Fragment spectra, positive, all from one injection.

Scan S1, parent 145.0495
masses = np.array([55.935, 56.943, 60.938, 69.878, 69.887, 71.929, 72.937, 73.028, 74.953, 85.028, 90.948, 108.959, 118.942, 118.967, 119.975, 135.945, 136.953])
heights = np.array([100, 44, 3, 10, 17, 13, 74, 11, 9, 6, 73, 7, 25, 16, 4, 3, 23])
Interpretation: Low-mass fragments fit 85.028 C4H5O2+, 73.028 C3H5O2+. Formula: undetermined. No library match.

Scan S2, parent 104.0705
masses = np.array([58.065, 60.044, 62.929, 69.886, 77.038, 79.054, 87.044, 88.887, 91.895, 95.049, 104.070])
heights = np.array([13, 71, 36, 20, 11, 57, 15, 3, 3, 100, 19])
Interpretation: C4H10NO2+; most likely C4H9NO2 as [M+H]+. No structure assigned. Much of the strong signal is not assigned to this ion.

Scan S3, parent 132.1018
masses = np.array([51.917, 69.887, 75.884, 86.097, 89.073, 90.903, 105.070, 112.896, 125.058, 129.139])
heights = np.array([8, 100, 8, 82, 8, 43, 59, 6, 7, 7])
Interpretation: C6H14NO2+; most likely C6H13NO2 as [M+H]+. No structure assigned. Much of the strong signal is not assigned to this ion.

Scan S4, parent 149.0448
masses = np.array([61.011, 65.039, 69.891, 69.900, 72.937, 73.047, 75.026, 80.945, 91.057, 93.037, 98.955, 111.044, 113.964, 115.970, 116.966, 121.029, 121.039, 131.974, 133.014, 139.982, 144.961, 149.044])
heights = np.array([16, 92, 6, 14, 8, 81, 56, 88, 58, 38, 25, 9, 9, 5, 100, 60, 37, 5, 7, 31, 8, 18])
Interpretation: The ion at 75.026 would be the monomer if this is a proton-bound dimer. Low-mass fragments fit 111.044 C6H7O2+. Formula: undetermined. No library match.

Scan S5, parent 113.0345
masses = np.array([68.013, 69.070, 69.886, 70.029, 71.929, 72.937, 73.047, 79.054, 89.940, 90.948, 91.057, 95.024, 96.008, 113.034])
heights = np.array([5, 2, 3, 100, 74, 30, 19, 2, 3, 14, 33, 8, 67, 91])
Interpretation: Likely Uracil, O=c1cc[nH]c(=O)[nH]1 (C4H4N2O2, [M+H]+).

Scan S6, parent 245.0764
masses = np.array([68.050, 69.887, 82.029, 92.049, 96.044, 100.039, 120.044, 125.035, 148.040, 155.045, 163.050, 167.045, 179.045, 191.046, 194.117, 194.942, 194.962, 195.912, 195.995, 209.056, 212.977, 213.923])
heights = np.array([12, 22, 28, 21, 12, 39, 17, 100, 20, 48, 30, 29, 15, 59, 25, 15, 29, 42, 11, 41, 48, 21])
ann = ["C4H6N+", "", "C4H4NO+", "C6H6N+", "C5H6NO+", "C4H6NO2+", "C7H6NO+", "C5H5N2O2+", "C8H6NO2+ (loss of CH7NO4)", "C6H7N2O3+ (loss of C3H6O3)", "C8H7N2O2+ (loss of CH6O4)", "C7H7N2O3+ (loss of C2H6O3)", "C8H7N2O3+ (loss of CH6O3)", "C9H7N2O3+ (loss of 3 H2O)", "", "", "", "", "", "C9H9N2O4+ (loss of 2 H2O)", "", ""]
Interpretation: Likely Pseudouridine, O=c1[nH]cc(C2OC(CO)C(O)C2O)c(=O)[nH]1 (C9H12N2O6, [M+H]+).
Candidates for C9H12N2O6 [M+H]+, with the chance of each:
- Pseudouridine, O=c1[nH]cc(C2OC(CO)C(O)C2O)c(=O)[nH]1 (0.82)
- something else (0.18)

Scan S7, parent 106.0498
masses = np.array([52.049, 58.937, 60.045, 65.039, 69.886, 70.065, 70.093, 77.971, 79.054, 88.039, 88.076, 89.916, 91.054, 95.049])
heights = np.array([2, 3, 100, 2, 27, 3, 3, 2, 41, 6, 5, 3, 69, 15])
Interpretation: Ion formula probably C3H8NO3+. The call may need more than this one scan. Much of the strong signal is not assigned to this ion.

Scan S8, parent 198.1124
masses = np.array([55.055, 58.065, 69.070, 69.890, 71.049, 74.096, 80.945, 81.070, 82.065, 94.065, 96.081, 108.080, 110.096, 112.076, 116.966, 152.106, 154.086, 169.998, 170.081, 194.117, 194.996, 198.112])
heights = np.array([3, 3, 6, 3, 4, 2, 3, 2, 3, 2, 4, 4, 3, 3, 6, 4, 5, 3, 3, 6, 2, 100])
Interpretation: Mass differences fit C2H4 to 170.081, CH2O2 to 152.106, C5H7NO3 to 69.070. Low-mass fragments fit 170.081 C8H12NO3+, 154.086 C8H12NO2+, 112.076 C6H10NO+, 110.096 C7H12N+, 108.080 C7H10N+, 96.081 C6H10N+, 94.065 C6H8N+, 82.065 C5H8N+, 81.070 C6H9+, 74.096 C4H12N+, 71.049 C4H7O+, 69.070 C5H9+, 58.065 C3H8N+, 55.055 C4H7+. Formula: undetermined. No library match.

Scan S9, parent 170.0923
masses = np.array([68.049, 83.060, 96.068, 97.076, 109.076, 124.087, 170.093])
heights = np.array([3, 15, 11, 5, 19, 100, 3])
ann = ["", "C4H7N2+ (piece *c1cn(C)cn1)", "", "C5H9N2+ (piece *Cc1cn(C)cn1)", "C6H9N2+ (loss of CH3NO2)", "C6H10N3+ (loss of CH2O2)", "C7H12N3O2+ precursor"]
Interpretation: Likely 1-Methyl-L-histidine, Cn1cnc(CC(N)C(=O)O)c1 (C7H11N3O2, [M+H]+). Likely class: Carboxylic acids and derivatives.
Candidates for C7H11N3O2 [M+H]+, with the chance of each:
- 1-Methyl-L-histidine, Cn1cnc(CC(N)C(=O)O)c1 (0.88)
- something else (0.12)

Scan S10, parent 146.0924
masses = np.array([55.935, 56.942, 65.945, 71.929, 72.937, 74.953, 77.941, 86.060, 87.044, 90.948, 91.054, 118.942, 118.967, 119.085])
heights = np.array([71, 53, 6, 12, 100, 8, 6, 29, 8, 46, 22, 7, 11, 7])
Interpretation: The ion is C5H12N3O2+. Much of the strong signal is not assigned to this ion.

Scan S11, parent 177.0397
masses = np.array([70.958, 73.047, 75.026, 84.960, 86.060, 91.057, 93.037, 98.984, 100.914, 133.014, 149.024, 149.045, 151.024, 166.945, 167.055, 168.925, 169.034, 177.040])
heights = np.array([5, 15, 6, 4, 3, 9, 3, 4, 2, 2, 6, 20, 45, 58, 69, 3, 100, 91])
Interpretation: Likely siloxane background ion.

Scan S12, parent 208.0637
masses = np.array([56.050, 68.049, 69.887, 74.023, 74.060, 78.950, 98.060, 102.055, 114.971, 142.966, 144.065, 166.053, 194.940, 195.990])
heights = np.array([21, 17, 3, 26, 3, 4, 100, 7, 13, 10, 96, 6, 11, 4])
ann = ["C3H6N+", "C4H6N+", "", "C2H4NO2+", "", "", "C5H8NO+", "C4H8NO2+", "", "", "C6H10NO3+ (loss of CH4OS)", "C5H12NO3S+ (loss of C2H2O)", "", ""]
Interpretation: [M+H]+ of C7H13NO4S; best candidate, uncertain: N-Acetylmethionine sulfoxide, CC(=O)NC(CCS(C)=O)C(=O)O.
Candidates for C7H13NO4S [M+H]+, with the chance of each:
- N-Acetylmethionine sulfoxide, CC(=O)NC(CCS(C)=O)C(=O)O (0.55)
- something else (0.45)

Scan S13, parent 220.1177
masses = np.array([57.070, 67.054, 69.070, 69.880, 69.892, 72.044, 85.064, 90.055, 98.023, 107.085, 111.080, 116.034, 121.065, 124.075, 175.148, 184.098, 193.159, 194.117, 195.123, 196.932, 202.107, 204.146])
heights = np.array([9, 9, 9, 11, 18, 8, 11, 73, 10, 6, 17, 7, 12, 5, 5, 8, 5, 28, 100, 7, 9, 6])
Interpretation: The ion is C9H18NO5+. Much of the strong signal is not assigned to this ion.

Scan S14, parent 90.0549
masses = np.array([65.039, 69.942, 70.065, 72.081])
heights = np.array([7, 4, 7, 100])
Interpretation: Ion formula probably C3H8NO2+. Much of the strong signal is not assigned to this ion.

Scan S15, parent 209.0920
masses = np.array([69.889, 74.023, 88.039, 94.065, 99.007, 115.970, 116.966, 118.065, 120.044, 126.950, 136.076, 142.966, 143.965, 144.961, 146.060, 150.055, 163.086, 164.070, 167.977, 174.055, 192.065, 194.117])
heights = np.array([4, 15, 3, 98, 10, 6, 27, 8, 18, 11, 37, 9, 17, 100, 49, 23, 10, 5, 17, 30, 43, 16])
ann = ["", "C2H4NO2+", "", "C6H8N+ (piece *c1ccccc1N)", "C4H3O3+", "", "", "C8H8N+ (loss of C2H5NO3)", "C7H6NO+ (piece *C(=O)c1ccccc1N)", "", "C8H10NO+ (piece *CC(=O)c1ccccc1N)", "", "", "", "C9H8NO+ (loss of CH5NO2)", "C8H8NO2+ (loss of C2H5NO)", "C9H11N2O+ (loss of CH2O2)", "C9H10NO2+ (loss of CH3NO)", "", "C10H8NO2+ (loss of H2O + NH3)", "C10H10NO3+ (loss of NH3)", ""]
Interpretation: C10H12N2O3, seen as [M+H]+; assigned to Kynurenine, Nc1ccccc1C(=O)CC(N)C(=O)O.
Candidates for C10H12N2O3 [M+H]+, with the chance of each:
- Kynurenine, Nc1ccccc1C(=O)CC(N)C(=O)O (0.94)
- something else (0.06)

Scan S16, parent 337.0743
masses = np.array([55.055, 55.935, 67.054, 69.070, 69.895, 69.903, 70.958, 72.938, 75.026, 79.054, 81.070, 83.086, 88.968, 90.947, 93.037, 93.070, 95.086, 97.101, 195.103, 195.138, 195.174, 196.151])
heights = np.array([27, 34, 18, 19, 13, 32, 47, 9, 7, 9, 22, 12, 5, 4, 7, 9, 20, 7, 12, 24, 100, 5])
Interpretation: Low-mass fragments fit 97.101 C7H13+, 95.086 C7H11+, 93.070 C7H9+, 83.086 C6H11+, 81.070 C6H9+, 79.054 C6H7+, 69.070 C5H9+, 67.054 C5H7+, 55.055 C4H7+. Formula: undetermined. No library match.

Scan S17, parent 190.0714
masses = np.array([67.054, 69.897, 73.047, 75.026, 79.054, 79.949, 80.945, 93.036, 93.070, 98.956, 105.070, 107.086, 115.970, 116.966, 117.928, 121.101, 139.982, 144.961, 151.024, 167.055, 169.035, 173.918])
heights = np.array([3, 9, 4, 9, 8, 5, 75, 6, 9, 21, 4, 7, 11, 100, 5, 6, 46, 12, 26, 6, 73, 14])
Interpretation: Formula: undetermined. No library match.

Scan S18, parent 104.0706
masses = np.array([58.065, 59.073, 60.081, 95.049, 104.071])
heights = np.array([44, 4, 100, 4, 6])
ann = ["C3H8N+ (loss of CH2O2)", "", "C3H10N+ (loss of CO2)", "", "C4H10NO2+ precursor"]
Interpretation: C4H10NO2+; most likely C4H9NO2 as [M+H]+. No structure assigned.

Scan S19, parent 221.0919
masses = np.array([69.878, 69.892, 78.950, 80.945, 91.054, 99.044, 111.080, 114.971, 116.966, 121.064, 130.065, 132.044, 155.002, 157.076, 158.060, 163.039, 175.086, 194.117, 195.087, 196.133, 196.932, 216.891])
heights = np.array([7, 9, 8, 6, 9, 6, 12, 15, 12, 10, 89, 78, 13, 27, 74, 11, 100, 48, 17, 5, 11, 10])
ann = ["", "", "", "", "C7H7+", "C5H7O2+", "C7H11O+", "", "", "C8H9O+", "C9H8N+ (loss of C2H5NO3)", "C8H6NO+ (loss of C3H7NO2)", "", "C10H9N2+ (loss of CH2O2 + H2O)", "C10H8NO+ (loss of CH5NO2)", "C9H7O3+ (loss of C2H6N2)", "C10H11N2O+ (loss of CH2O2)", "", "", "", "", ""]
Interpretation: [M+H]+ of C11H12N2O3; best candidate, uncertain: Oxindolylalanine, NC(CC1C(=O)Nc2ccccc21)C(=O)O.
Candidates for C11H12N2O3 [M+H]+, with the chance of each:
- Oxindolylalanine, NC(CC1C(=O)Nc2ccccc21)C(=O)O (0.50)
- O=C(O)C1CC2c3ccccc3NOC2N1 (0.05)
- something else (0.45)

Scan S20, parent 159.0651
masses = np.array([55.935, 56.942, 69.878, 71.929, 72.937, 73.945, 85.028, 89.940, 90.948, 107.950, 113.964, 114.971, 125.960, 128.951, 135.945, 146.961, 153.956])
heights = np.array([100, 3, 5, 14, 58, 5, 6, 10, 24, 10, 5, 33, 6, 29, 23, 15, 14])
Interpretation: Likely inorganic or metal-containing ion.

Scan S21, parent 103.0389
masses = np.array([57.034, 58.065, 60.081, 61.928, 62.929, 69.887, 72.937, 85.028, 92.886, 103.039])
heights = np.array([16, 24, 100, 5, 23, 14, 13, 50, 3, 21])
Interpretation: Ion formula probably C4H7O3+. The call may need more than this one scan. Much of the strong signal is not assigned to this ion.

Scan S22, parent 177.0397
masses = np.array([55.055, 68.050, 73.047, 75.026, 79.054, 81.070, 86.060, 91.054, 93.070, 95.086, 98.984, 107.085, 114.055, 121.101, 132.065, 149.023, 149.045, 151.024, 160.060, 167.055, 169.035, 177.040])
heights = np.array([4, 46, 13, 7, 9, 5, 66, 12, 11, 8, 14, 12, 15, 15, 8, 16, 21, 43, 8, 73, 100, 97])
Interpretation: Mass differences fit CO to 149.045. Low-mass fragments fit 149.045 C5H9O5+, 114.055 C5H8NO2+. Formula: undetermined. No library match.
